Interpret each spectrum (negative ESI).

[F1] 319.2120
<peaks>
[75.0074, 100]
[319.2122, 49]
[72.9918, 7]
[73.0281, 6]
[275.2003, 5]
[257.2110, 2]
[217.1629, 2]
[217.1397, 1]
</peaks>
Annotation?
Likely formula C16H32O6 ([M-H]-, ion C16H31O6-).

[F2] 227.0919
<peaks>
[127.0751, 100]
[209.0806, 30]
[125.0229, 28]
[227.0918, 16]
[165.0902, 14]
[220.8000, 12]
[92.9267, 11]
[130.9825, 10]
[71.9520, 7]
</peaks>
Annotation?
Ion formula probably C11H15O5-.

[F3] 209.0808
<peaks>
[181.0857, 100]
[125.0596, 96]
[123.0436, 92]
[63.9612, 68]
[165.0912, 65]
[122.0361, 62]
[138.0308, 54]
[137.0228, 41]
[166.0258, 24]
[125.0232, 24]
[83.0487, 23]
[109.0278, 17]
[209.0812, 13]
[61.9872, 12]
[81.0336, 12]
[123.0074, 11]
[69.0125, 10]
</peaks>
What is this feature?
Ion formula probably C11H13O4-.

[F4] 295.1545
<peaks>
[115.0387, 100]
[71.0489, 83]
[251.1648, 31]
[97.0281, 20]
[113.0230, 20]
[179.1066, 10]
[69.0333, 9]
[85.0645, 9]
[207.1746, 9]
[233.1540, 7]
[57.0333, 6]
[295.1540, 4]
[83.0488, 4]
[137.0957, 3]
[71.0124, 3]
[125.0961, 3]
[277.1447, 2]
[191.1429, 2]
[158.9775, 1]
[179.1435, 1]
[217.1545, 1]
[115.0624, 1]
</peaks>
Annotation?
The ion is C16H23O5-.

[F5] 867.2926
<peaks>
[366.1104, 100] <C21H18O6-•>
[367.1182, 43] <C21H19O6->
[659.2343, 33] <C33H39O14->
[351.0867, 15] <C20H15O6->
[323.0927, 6] <C19H15O5->
[352.0955, 6]
[311.0548, 3]
[323.0539, 2]
[295.0605, 2]
[305.0800, 2]
[409.1295, 2]
[304.2808, 1]
</peaks>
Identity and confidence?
Likely formula C39H50O19 ([M+HCOO]-, ion C40H51O21-). Class: Flavonoids.
Ranked candidates for C39H50O19 [M+HCOO]-: 0.08 Epimedin C, COc1ccc(-c2oc3c(CC=C(C)C)c(OC4OC(CO)C(O)C(O)C4O)cc(O)c3c(=O)c2OC2OC(C)C(O)C(O)C2OC2OC(C)C(O)C(O)C2O)cc1; 0.03 COc1ccc(-c2oc3c(CC=C(C)C)c(OC4OC(CO)C(O)C(O)C4O)cc(O)c3c(=O)c2OC2OC(C)C(O)C(OC3OC(C)C(O)C(O)C3O)C2O)cc1; 0.89 other

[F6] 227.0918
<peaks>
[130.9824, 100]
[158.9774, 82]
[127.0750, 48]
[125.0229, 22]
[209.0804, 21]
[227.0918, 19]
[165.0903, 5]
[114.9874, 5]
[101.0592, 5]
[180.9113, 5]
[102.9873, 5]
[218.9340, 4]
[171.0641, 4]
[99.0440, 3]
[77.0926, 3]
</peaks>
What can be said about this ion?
Ion formula probably C11H15O5-. Some main peaks are unassigned, so the spectrum may be mixed.

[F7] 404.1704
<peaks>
[286.1448, 100] <C17H20NO3- (loss of C4H6O4)>
[68.0129, 29]
[75.0078, 16]
[191.0349, 15] <C10H7O4->
[392.3770, 13]
</peaks>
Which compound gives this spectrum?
Ion formula probably C21H26NO7-.

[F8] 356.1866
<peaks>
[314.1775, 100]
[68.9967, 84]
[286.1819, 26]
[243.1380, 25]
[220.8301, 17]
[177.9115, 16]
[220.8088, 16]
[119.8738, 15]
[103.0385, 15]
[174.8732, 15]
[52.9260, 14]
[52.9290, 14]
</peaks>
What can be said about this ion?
Ion formula probably C21H26NO4-. Some main peaks are unassigned, so the spectrum may be mixed.

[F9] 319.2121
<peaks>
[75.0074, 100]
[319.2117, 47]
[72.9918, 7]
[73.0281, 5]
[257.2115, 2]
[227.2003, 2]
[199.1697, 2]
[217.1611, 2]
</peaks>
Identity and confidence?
Likely formula C16H32O6 ([M-H]-, ion C16H31O6-).

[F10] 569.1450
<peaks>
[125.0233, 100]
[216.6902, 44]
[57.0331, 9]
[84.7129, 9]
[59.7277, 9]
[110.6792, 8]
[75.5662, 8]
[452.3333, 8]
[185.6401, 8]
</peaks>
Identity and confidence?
[M-H]- of C32H26O10; best candidate, uncertain: Chamaejasmenin B, COc1ccc(C2Oc3cc(O)cc(O)c3C(=O)C2C2C(=O)c3c(O)cc(O)cc3OC2c2ccc(OC)cc2)cc1.

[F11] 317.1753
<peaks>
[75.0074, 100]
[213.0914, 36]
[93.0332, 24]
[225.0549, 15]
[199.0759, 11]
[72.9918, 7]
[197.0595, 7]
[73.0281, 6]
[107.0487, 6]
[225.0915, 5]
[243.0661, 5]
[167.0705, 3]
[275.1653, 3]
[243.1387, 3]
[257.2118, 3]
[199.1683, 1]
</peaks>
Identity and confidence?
Likely formula C19H26O4 ([M-H]-, ion C19H25O4-).

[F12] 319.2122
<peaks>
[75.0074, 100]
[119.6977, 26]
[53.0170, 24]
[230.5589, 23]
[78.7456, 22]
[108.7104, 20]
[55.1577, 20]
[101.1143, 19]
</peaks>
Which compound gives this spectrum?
The ion is C16H31O6-. This scan alone may not settle the call. Some main peaks are unassigned, so the spectrum may be mixed.

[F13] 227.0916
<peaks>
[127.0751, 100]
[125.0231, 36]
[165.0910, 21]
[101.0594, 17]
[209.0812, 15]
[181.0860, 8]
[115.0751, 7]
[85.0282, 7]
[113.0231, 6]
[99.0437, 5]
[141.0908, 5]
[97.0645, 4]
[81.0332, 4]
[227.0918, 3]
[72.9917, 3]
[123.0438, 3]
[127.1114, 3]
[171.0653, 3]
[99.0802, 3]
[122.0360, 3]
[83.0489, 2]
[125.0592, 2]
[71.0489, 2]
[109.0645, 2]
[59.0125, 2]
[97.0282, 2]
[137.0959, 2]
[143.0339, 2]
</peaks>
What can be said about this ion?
The ion is C11H15O5-.

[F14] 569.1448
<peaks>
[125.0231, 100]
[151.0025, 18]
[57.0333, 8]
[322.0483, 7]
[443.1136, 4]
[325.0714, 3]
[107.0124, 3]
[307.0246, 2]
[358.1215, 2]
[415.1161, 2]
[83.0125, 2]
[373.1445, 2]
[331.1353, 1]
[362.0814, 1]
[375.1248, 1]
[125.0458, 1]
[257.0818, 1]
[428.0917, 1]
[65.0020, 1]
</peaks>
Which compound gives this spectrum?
[M-H]- of C32H26O10; best candidate, uncertain: Chamaejasmenin B, COc1ccc(C2Oc3cc(O)cc(O)c3C(=O)C2C2C(=O)c3c(O)cc(O)cc3OC2c2ccc(OC)cc2)cc1.

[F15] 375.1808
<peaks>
[285.1859, 100] <C19H25O2- (loss of C2H2O4)>
[301.1799, 20]
[217.1629, 16]
[283.1666, 5]
[93.0545, 5]
[304.2831, 4]
[263.9085, 4]
</peaks>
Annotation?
Tentatively Carnosol, CC(C)c1cc2c(c(O)c1O)C13CCCC(C)(C)C1CC2OC3=O or a related isomer (C20H26O4, [M+HCOO]-).
Ranked candidates for C20H26O4 [M+HCOO]-: 0.26 Carnosol, CC(C)c1cc2c(c(O)c1O)C13CCCC(C)(C)C1CC2OC3=O; 0.11 Jolkinolide B, CC1=C2C3OC34CCC3C(C)(C)CCCC3(C)C4C3OC23OC1=O; 0.63 other

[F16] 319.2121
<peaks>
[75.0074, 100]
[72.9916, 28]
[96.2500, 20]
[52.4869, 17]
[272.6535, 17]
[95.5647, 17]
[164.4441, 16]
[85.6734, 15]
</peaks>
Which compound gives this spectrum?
Likely formula C16H32O6 ([M-H]-, ion C16H31O6-).

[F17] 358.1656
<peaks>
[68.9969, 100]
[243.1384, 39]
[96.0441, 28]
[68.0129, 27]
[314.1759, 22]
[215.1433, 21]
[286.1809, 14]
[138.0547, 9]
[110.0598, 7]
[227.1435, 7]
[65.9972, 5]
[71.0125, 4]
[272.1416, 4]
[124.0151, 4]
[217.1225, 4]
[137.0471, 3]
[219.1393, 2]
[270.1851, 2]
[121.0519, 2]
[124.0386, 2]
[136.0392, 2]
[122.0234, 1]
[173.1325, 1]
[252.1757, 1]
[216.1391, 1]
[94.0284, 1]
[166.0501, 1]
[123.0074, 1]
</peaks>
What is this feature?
Likely formula C20H25NO5 ([M-H]-, ion C20H24NO5-).

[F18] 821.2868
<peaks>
[351.0873, 100] <C20H15O6->
[323.0922, 56] <C19H15O5->
[366.1099, 37] <C21H18O6-•>
[352.0957, 26] <C20H16O6-•>
[367.1181, 22] <C21H19O6->
[311.0557, 17] <C17H11O6->
[323.0540, 14]
[217.0499, 11] <C12H9O4->
[295.0609, 10] <C17H11O5->
[308.0288, 8]
[305.0827, 5] <C19H13O4->
[296.0315, 4]
[279.1019, 4]
[220.7933, 3]
[436.3996, 3]
[402.7754, 3]
[297.0369, 3]
[280.0399, 3]
[309.0396, 3]
[59.0641, 2]
[92.0845, 2]
[279.2076, 2]
</peaks>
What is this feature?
Likely formula C39H50O19 ([M-H]-, ion C39H49O19-).
Ranked candidates for C39H50O19 [M-H]-: 0.30 Epimedin C, COc1ccc(-c2oc3c(CC=C(C)C)c(OC4OC(CO)C(O)C(O)C4O)cc(O)c3c(=O)c2OC2OC(C)C(O)C(O)C2OC2OC(C)C(O)C(O)C2O)cc1; 0.11 COc1ccc(-c2oc3c(CC=C(C)C)c(OC4OC(CO)C(O)C(O)C4O)cc(O)c3c(=O)c2OC2OC(C)C(O)C(OC3OC(C)C(O)C(O)C3O)C2O)cc1; 0.59 other

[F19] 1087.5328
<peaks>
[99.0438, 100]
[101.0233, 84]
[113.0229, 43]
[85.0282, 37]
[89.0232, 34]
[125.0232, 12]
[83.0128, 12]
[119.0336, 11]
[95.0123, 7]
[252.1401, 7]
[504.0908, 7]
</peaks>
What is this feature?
The ion is C53H83O23-.

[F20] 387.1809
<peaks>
[191.0340, 100] <C10H7O4- from *c1c(O)c2c(c(C)c1OC)COC2=O>
[203.0342, 51] <C11H7O4- (loss of C11H20O2)>
[355.1550, 30] <C21H23O5- (loss of CH4O)>
[245.0813, 26] <C14H13O4- from *C(C)=CCc1c(O)c2c(c(C)c1OC)COC2=O>
[387.1808, 21] <C22H27O6- (precursor)>
[187.0757, 20] <C12H11O2->
[192.0418, 16] <C10H8O4-•>
[231.0658, 14] <C13H11O4- (loss of C9H16O2)>
[201.0913, 9] <C13H13O2- (loss of C9H14O4)>
[173.0594, 7]
[178.0259, 6]
[229.0867, 5] <C14H13O3- (loss of C8H14O3)>
[232.0739, 5]
[217.0495, 5]
[149.0600, 5] <C9H9O2->
[75.0073, 4]
[179.0339, 4]
[202.0999, 4]
[246.0897, 4]
[205.0500, 3]
[343.1908, 3]
[204.0419, 3]
[177.0181, 3]
[161.0592, 3]
[215.1063, 2]
[160.0514, 2]
[109.0645, 2]
[188.0832, 2]
</peaks>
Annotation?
[M-H]- of C22H28O6, probably COc1c(C)c2c(c(O)c1CC=C(C)CCC=C(C)CCC(=O)O)C(=O)OC2.
Ranked candidates for C22H28O6 [M-H]-: 0.74 COc1c(C)c2c(c(O)c1CC=C(C)CCC=C(C)CCC(=O)O)C(=O)OC2; 0.05 COC(=O)CCC(C)=CCCC(C)=CCc1c(O)c(C)c2c(c1O)C(=O)OC2 (in silico); 0.21 other

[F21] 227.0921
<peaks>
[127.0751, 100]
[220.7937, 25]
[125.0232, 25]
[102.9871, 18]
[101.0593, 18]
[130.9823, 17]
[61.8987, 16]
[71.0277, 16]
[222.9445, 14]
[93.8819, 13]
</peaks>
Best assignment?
Ion formula probably C11H15O5-. Some main peaks are unassigned, so the spectrum may be mixed.
